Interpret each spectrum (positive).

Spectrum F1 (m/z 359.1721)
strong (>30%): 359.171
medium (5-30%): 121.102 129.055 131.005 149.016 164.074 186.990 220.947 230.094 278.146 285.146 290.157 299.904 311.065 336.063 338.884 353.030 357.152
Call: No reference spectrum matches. No confident formula. Fragments with one fitting formula: 121.102 C9H13+. RT = 6.8 min

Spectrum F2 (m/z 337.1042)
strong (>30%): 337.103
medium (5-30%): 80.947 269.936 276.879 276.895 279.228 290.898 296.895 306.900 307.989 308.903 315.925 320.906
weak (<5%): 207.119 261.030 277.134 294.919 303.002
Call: Tentative composition C18H18NaO5+. This ion alone may not settle the call. RT = 6.9 min

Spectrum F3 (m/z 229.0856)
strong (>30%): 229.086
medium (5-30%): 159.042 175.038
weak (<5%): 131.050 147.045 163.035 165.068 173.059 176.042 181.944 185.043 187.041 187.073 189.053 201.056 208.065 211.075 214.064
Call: C14H13O3+; most likely C14H12O3 as [M+H]+. No structure assigned. A better scan would help confirm this. (p = 0.91). RT = 6.9 min.
Chance of each structure for C14H12O3 [M+H]+: Seselin, CC1(C)C=Cc2c(ccc3ccc(=O)oc23)O1 0.17; Xanthyletin, CC1(C)C=Cc2cc3ccc(=O)oc3cc2O1 0.10; something else 0.73
Fragment ions: 229.086: C14H13O3+ (precursor); 211.075: C14H11O2+ loss of H2O; 201.056: C12H9O3+ loss of C2H4; 175.038: C10H7O3+ loss of C4H6; 173.059: C11H9O2+ loss of C3H4O; 147.045: C9H7O2+ loss of C5H6O; 131.050: C9H7O+ loss of C5H6O2

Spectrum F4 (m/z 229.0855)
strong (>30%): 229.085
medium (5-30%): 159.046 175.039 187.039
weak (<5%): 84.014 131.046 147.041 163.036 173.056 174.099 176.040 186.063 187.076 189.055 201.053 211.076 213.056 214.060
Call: C14H13O3+; most likely C14H12O3 as [M+H]+. No structure assigned. Likely class: Coumarins and derivatives. A better scan would help confirm this. (p = 0.80). RT = 7.0 min.
Chance of each structure for C14H12O3 [M+H]+: Seselin, CC1(C)C=Cc2c(ccc3ccc(=O)oc23)O1 0.08; angenomalin, C=C(C)C1Cc2c(ccc3ccc(=O)oc23)O1 0.07; something else 0.85
Fragment ions: 229.085: C14H13O3+ (precursor); 213.056: C13H9O3+ loss of CH4; 211.076: C14H11O2+ loss of H2O; 201.053: C12H9O3+ loss of C2H4; 189.055: C11H9O3+ loss of C3H4; 187.076: C12H11O2+ loss of C2H2O; 187.039: C11H7O3+ loss of C3H6; 175.039: C10H7O3+ loss of C4H6

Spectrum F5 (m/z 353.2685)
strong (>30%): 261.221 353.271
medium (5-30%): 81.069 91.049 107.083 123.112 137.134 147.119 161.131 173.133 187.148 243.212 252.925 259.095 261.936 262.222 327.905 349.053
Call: Tentative composition C21H37O4+. RT = 7.0 min

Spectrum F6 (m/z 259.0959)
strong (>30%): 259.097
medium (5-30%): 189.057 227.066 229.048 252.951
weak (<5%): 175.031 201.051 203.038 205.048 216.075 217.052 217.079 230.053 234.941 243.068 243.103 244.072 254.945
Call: C15H15O4+; most likely C15H14O4 as [M+H]+. No structure assigned. RT = 7.0 min

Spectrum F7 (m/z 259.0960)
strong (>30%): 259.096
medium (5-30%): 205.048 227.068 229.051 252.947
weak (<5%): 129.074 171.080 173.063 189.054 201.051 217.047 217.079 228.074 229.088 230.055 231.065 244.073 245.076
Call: The ion is C15H15O4+. A better scan would help confirm this. RT = 7.1 min

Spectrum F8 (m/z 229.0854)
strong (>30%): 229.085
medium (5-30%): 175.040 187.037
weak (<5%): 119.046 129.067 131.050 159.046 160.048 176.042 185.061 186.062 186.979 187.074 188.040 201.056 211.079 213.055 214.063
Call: The ion is C14H13O3+. A better scan would help confirm this. RT = 7.1 min

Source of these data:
Sample origin: Citrus sinensis
Mass spectrometer: maXis 4G
Preparation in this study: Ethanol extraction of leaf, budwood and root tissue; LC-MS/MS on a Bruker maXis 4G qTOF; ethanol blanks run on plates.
Sample: strain: Valencia scion; setting: orchard grove; health: Sick; extract: ethanol; disease rating: 5; material: Budwood; genotype: rootstock Swingle
Data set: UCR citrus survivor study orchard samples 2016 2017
